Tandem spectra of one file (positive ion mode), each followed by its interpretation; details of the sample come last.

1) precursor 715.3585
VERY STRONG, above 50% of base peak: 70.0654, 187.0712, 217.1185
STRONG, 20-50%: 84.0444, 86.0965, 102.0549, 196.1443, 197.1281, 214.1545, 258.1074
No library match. Formula: undetermined. Low-mass fragments fit 102.0549 C4H8NO2+, 86.0965 C5H12N+, 84.0444 C4H6NO+, 70.0654 C4H8N+. It comes off at 1.7 min.

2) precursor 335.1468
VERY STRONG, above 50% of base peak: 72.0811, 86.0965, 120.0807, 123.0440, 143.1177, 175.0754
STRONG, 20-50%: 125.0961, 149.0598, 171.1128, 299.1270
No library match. Formula: undetermined. Mass differences fit 2 H2O to 299.1270. Low-mass fragments fit 125.0961 C8H13O+, 120.0807 C8H10N+, 86.0965 C5H12N+, 72.0811 C4H10N+. It comes off at 2.1 min.

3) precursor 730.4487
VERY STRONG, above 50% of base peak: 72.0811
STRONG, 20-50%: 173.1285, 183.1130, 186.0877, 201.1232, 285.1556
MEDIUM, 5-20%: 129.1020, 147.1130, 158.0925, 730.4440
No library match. Formula: undetermined. Low-mass fragments fit 147.1130 C6H15N2O2+, 72.0811 C4H10N+. It comes off at 1.5 min.

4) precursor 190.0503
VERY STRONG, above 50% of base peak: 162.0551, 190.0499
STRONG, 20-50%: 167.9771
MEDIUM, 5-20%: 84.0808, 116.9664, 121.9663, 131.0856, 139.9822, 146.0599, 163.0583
Tentatively Kynurenic acid, O=C(O)c1cc(=O)c2ccccc2[nH]1 (C10H7NO3, [M+H]+). Class: Quinolines and derivatives. It comes off at 1.4 min.
Peak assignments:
- 146.0599 C9H8NO+ loss of CO2
- 162.0551 C9H8NO2+ loss of CO
- 190.0499 C10H8NO3+ precursor
Candidates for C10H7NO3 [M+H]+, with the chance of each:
- 59% Kynurenic acid, O=C(O)c1cc(=O)c2ccccc2[nH]1
- 41% not listed

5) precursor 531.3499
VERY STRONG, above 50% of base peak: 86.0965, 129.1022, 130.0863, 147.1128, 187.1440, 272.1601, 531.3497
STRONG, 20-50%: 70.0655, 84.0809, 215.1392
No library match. Ranked ion formulas (unconfirmed): C24H47N6O7+, score 0.20. Low-mass fragments fit 147.1128 C6H15N2O2+, 130.0863 C6H12NO2+, 86.0965 C5H12N+, 84.0809 C5H10N+, 70.0655 C4H8N+. It comes off at 1.7 min.

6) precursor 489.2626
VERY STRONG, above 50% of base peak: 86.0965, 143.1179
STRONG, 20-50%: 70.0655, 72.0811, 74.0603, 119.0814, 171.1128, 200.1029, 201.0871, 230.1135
Ion C20H37N6O8+, likely [M+H]+ of C20H36N6O8; structure open. It comes off at 1.0 min.
Peak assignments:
- 70.0655 C4H8N+
- 72.0811 C4H10N+
- 74.0603 C3H8NO+
- 86.0965 C5H12N+
- 119.0814 C4H11N2O2+
- 143.1179 C7H15N2O+
- 171.1128 C8H15N2O2+
- 200.1029 C8H14N3O3+
- 201.0871 C8H13N2O4+
- 230.1135 C9H16N3O4+

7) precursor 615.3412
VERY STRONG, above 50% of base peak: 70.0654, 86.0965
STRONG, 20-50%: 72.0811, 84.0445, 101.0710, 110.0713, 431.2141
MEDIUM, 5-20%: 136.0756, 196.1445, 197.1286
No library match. Formula: undetermined. Low-mass fragments fit 101.0710 C4H9N2O+, 86.0965 C5H12N+, 84.0445 C4H6NO+, 72.0811 C4H10N+, 70.0654 C4H8N+. It comes off at 2.0 min.

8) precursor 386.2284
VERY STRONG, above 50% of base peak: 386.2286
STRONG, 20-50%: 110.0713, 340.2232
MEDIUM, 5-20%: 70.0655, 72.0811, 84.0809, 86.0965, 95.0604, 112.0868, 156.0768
Tentative composition C18H32N3O6+. It comes off at 1.6 min.
Peak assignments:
- 70.0655 C4H8N+
- 72.0811 C4H10N+
- 84.0809 C5H10N+
- 86.0965 C5H12N+
- 95.0604 C5H7N2+
- 110.0713 C5H8N3+
- 112.0868 C5H10N3+
- 156.0768 C6H10N3O2+
- 340.2232 C17H30N3O4+ loss of CH2O2
- 386.2286 C18H32N3O6+ precursor

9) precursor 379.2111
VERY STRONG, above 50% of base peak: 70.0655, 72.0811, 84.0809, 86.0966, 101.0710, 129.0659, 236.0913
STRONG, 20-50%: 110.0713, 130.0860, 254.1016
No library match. Formula: undetermined. Low-mass fragments fit 129.0659 C5H9N2O2+, 101.0710 C4H9N2O+, 86.0966 C5H12N+, 84.0809 C5H10N+, 72.0811 C4H10N+, 70.0655 C4H8N+. It comes off at 0.9 min.

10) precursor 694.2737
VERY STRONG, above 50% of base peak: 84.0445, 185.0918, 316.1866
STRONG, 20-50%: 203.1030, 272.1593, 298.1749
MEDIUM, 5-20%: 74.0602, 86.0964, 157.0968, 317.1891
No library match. Formula: undetermined. Low-mass fragments fit 86.0964 C5H12N+, 84.0445 C4H6NO+, 74.0602 C3H8NO+. It comes off at 0.8 min.

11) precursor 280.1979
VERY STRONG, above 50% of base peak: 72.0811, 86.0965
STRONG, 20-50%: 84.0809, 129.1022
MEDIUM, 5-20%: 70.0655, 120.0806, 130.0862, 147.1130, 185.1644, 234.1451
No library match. Ranked ion formulas (unconfirmed): C10H26N5O4+, score 0.20. Low-mass fragments fit 147.1130 C6H15N2O2+, 129.1022 C6H13N2O+, 86.0965 C5H12N+, 84.0809 C5H10N+, 72.0811 C4H10N+, 70.0655 C4H8N+. It comes off at 1.2 min.

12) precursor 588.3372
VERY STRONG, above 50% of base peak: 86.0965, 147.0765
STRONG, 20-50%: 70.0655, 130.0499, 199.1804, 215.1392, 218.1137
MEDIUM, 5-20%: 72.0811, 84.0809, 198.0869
Ion C25H46N7O9+, likely [M+H]+ of C25H45N7O9; structure open. It comes off at 1.5 min.
Peak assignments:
- 70.0655 C4H8N+
- 72.0811 C4H10N+
- 84.0809 C5H10N+
- 86.0965 C5H12N+
- 130.0499 C5H8NO3+
- 147.0765 C5H11N2O3+
- 198.0869 C8H12N3O3+
- 199.1804 C11H23N2O+
- 215.1392 C10H19N2O3+

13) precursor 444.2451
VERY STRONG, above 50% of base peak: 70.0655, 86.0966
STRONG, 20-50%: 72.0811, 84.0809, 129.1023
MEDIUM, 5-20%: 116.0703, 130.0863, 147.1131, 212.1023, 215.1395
Tentative composition C19H34N5O7+. Another ion of the same compound would help confirm this. It comes off at 1.3 min.
Peak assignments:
- 70.0655 C4H8N+
- 72.0811 C4H10N+
- 84.0809 C5H10N+
- 86.0966 C5H12N+
- 116.0703 C5H10NO2+
- 129.1023 C6H13N2O+
- 130.0863 C6H12NO2+
- 147.1131 C6H15N2O2+
- 212.1023 C9H14N3O3+
- 215.1395 C10H19N2O3+

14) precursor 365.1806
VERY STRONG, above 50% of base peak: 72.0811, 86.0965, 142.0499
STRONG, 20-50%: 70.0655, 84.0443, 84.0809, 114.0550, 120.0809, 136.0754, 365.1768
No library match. Ranked ion formulas (unconfirmed): C17H25N4O5+, score 0.24. Low-mass fragments fit 142.0499 C6H8NO3+, 120.0809 C8H10N+, 114.0550 C5H8NO2+, 86.0965 C5H12N+, 84.0809 C5H10N+, 84.0443 C4H6NO+, 72.0811 C4H10N+, 70.0655 C4H8N+. It comes off at 1.1 min.

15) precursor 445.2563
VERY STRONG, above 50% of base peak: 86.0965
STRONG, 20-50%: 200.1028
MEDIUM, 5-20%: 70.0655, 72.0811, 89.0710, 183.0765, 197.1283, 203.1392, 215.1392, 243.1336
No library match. Formula: undetermined. Low-mass fragments fit 89.0710 C3H9N2O+, 86.0965 C5H12N+, 72.0811 C4H10N+, 70.0655 C4H8N+. It comes off at 2.1 min.

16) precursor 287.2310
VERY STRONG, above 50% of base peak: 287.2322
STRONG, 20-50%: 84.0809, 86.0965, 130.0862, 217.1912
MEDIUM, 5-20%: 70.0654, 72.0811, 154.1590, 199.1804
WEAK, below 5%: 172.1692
Ion C15H31N2O3+, likely [M+H]+ of C15H30N2O3; structure open. Class: Carboxylic acids and derivatives. It comes off at 2.1 min.
Peak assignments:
- 70.0654 C4H8N+
- 72.0811 C4H10N+
- 84.0809 C5H10N+
- 86.0965 C5H12N+
- 130.0862 C6H12NO2+ loss of C9H19NO
- 154.1590 C10H20N+ loss of C5H11NO3
- 172.1692 C10H22NO+ loss of C5H9NO2
- 199.1804 C11H23N2O+ loss of C4H8O2
- 217.1912 C11H25N2O2+ loss of C4H6O
- 287.2322 C15H31N2O3+ precursor

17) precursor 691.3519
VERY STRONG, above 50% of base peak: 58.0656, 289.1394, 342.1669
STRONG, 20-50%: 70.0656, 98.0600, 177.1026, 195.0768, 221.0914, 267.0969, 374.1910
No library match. Formula: undetermined. Low-mass fragments fit 98.0600 C5H8NO+, 70.0656 C4H8N+, 58.0656 C3H8N+. It comes off at 1.5 min.

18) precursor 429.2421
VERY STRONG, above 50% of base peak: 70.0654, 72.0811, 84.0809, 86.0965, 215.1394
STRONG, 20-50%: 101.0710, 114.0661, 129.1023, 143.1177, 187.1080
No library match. Formula: undetermined. Low-mass fragments fit 129.1023 C6H13N2O+, 114.0661 C4H8N3O+, 101.0710 C4H9N2O+, 86.0965 C5H12N+, 84.0809 C5H10N+, 72.0811 C4H10N+, 70.0654 C4H8N+. It comes off at 0.8 min.

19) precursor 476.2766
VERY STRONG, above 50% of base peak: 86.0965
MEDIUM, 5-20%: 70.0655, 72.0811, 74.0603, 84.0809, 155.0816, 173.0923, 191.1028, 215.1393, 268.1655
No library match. Formula: undetermined. Low-mass fragments fit 155.0816 C7H11N2O2+, 86.0965 C5H12N+, 84.0809 C5H10N+, 74.0603 C3H8NO+, 72.0811 C4H10N+, 70.0655 C4H8N+. It comes off at 1.4 min.

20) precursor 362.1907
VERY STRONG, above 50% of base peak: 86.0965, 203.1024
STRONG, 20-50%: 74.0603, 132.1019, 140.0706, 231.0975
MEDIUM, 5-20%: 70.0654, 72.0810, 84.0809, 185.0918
Tentatively Thr-Glu-Ile, CCC(C)C(NC(=O)C(CCC(=O)O)NC(=O)C(N)C(C)O)C(=O)O or a related isomer (C15H27N3O7, [M+H]+). Class: Polypeptides. It comes off at 1.1 min.
Peak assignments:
- 70.0654 C4H8N+
- 72.0810 C4H10N+
- 74.0603 C3H8NO+
- 84.0809 C5H10N+
- 86.0965 C5H12N+
- 132.1019 C6H14NO2+
- 140.0706 C7H10NO2+
- 185.0918 C8H13N2O3+ loss of C7H15NO4
- 203.1024 C8H15N2O4+ loss of C7H13NO3
- 231.0975 C9H15N2O5+ loss of C6H13NO2
Candidates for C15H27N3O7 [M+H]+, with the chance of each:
- 25% Thr-Glu-Leu, CC(C)CC(NC(=O)C(CCC(=O)O)NC(=O)C(N)C(C)O)C(=O)O
- 9% Thr-Glu-Ile, CCC(C)C(NC(=O)C(CCC(=O)O)NC(=O)C(N)C(C)O)C(=O)O
- 66% not listed

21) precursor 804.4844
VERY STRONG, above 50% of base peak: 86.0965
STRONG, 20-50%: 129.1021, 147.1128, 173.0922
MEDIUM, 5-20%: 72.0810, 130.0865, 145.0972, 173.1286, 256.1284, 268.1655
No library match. Formula: undetermined. Low-mass fragments fit 147.1128 C6H15N2O2+, 145.0972 C6H13N2O2+, 130.0865 C6H12NO2+, 86.0965 C5H12N+, 72.0810 C4H10N+. It comes off at 1.7 min.

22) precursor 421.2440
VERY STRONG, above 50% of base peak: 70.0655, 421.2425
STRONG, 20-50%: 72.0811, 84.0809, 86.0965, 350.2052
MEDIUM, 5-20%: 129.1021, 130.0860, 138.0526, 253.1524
Tentative composition C19H34N4NaO5+. Another ion of the same compound would help confirm this. It comes off at 1.6 min.
Peak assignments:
- 70.0655 C4H8N+
- 72.0811 C4H10N+
- 84.0809 C5H10N+
- 86.0965 C5H12N+
- 129.1021 C6H13N2O+
- 130.0860 C6H12NO2+
- 138.0526 C5H9NNaO2+
- 253.1524 C11H22N2NaO3+ loss of C8H12N2O2
- 350.2052 C16H29N3NaO4+ loss of C3H5NO
- 421.2425 C19H34N4NaO5+ precursor

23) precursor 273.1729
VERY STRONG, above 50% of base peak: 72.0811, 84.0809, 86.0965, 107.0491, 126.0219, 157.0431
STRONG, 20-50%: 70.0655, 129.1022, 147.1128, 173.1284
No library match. Formula: undetermined. Low-mass fragments fit 86.0965 C5H12N+, 84.0809 C5H10N+, 72.0811 C4H10N+, 70.0655 C4H8N+. It comes off at 0.8 min.

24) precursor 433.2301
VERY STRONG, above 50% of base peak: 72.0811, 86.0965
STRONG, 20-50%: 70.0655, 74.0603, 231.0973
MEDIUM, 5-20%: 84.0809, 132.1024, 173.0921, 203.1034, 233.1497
Ion C18H33N4O8+, likely [M+H]+ of C18H32N4O8; structure open. It comes off at 1.3 min.
Peak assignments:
- 70.0655 C4H8N+
- 72.0811 C4H10N+
- 74.0603 C3H8NO+
- 84.0809 C5H10N+
- 86.0965 C5H12N+
- 132.1024 C6H14NO2+
- 173.0921 C7H13N2O3+
- 203.1034 C8H15N2O4+
- 231.0973 C9H15N2O5+
- 233.1497 C10H21N2O4+

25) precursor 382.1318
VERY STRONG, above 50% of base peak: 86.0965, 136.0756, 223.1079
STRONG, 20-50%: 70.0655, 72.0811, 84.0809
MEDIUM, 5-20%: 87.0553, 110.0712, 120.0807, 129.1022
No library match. Ranked ion formulas (unconfirmed): C21H21ClN3O2+, score 0.15. Low-mass fragments fit 120.0807 C8H10N+, 110.0712 C5H8N3+, 87.0553 C3H7N2O+, 86.0965 C5H12N+, 84.0809 C5H10N+, 72.0811 C4H10N+, 70.0655 C4H8N+. It comes off at 2.0 min.

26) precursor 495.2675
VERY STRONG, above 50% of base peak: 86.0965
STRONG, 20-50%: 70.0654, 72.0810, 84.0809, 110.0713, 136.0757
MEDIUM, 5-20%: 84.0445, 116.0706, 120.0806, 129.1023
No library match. Formula: undetermined. Low-mass fragments fit 136.0757 C8H10NO+, 129.1023 C6H13N2O+, 120.0806 C8H10N+, 116.0706 C5H10NO2+, 86.0965 C5H12N+, 84.0809 C5H10N+, 84.0445 C4H6NO+, 72.0810 C4H10N+, 70.0654 C4H8N+. It comes off at 1.9 min.

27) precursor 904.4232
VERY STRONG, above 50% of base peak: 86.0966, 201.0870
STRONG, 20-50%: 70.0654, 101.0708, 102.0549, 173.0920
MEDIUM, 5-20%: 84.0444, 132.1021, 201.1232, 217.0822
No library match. Formula: undetermined. Low-mass fragments fit 173.0920 C7H13N2O3+, 132.1021 C6H14NO2+, 102.0549 C4H8NO2+, 101.0708 C4H9N2O+, 86.0966 C5H12N+, 84.0444 C4H6NO+, 70.0654 C4H8N+. It comes off at 2.2 min.

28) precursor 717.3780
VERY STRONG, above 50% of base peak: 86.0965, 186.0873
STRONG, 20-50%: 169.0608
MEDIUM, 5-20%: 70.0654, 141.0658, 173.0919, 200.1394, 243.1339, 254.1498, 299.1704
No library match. Formula: undetermined. Low-mass fragments fit 173.0919 C7H13N2O3+, 169.0608 C7H9N2O3+, 141.0658 C6H9N2O2+, 86.0965 C5H12N+, 70.0654 C4H8N+. It comes off at 2.1 min.

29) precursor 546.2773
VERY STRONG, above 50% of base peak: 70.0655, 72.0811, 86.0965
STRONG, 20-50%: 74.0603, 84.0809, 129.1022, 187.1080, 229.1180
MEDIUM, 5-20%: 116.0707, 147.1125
Tentative composition C23H40N5O10+. The call may need more than this one scan. It comes off at 1.6 min.
Peak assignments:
- 70.0655 C4H8N+
- 72.0811 C4H10N+
- 74.0603 C3H8NO+
- 84.0809 C5H10N+
- 86.0965 C5H12N+
- 116.0707 C5H10NO2+
- 129.1022 C6H13N2O+
- 147.1125 C6H15N2O2+
- 187.1080 C8H15N2O3+
- 229.1180 C10H17N2O4+

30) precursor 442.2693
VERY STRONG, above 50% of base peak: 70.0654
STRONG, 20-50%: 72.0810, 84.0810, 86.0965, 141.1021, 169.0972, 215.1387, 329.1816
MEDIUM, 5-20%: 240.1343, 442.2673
Ion C25H36N3O4+, likely [M+H]+ of C25H35N3O4; structure open. It comes off at 1.3 min.
Peak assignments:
- 70.0654 C4H8N+
- 72.0810 C4H10N+
- 84.0810 C5H10N+
- 86.0965 C5H12N+
- 141.1021 C7H13N2O+
- 169.0972 C8H13N2O2+
- 215.1387 C10H19N2O3+
- 240.1343 C11H18N3O3+
- 442.2673 C25H36N3O4+ precursor

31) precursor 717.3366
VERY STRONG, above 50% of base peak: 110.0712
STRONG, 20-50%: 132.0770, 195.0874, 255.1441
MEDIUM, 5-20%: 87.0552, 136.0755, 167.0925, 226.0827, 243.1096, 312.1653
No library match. Formula: undetermined. Low-mass fragments fit 110.0712 C5H8N3+, 87.0552 C3H7N2O+. It comes off at 1.0 min.

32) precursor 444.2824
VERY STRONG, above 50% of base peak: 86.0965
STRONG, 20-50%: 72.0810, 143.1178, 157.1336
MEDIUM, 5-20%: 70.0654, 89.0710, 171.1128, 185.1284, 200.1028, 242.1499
Tentative composition C20H38N5O6+. It comes off at 2.1 min.
Peak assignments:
- 70.0654 C4H8N+
- 72.0810 C4H10N+
- 86.0965 C5H12N+
- 89.0710 C3H9N2O+
- 143.1178 C7H15N2O+
- 157.1336 C8H17N2O+
- 171.1128 C8H15N2O2+
- 185.1284 C9H17N2O2+
- 200.1028 C8H14N3O3+
- 242.1499 C11H20N3O3+

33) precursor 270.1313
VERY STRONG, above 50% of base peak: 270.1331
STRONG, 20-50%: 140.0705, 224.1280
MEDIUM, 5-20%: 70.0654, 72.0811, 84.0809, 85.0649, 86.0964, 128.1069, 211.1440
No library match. Formula: undetermined. Low-mass fragments fit 86.0964 C5H12N+, 85.0649 C5H9O+, 84.0809 C5H10N+, 72.0811 C4H10N+, 70.0654 C4H8N+. It comes off at 0.8 min.

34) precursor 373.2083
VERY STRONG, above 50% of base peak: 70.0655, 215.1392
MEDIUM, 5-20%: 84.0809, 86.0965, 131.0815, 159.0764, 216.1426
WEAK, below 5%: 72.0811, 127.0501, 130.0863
Ion C16H29N4O6+, likely [M+H]+ of C16H28N4O6; structure open. It comes off at 0.7 min.
Peak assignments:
- 70.0655 C4H8N+
- 72.0811 C4H10N+
- 84.0809 C5H10N+
- 86.0965 C5H12N+
- 127.0501 C5H7N2O2+
- 130.0863 C6H12NO2+
- 131.0815 C5H11N2O2+
- 159.0764 C6H11N2O3+
- 215.1392 C10H19N2O3+ loss of C6H10N2O3

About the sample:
Source: Mus musculus
Acquired on: Q Exactive
Study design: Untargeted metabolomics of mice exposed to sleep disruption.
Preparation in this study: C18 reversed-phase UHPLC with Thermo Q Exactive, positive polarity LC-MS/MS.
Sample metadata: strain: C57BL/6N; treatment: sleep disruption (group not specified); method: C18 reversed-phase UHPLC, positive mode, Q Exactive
Study: ONR MouseStudy
Repository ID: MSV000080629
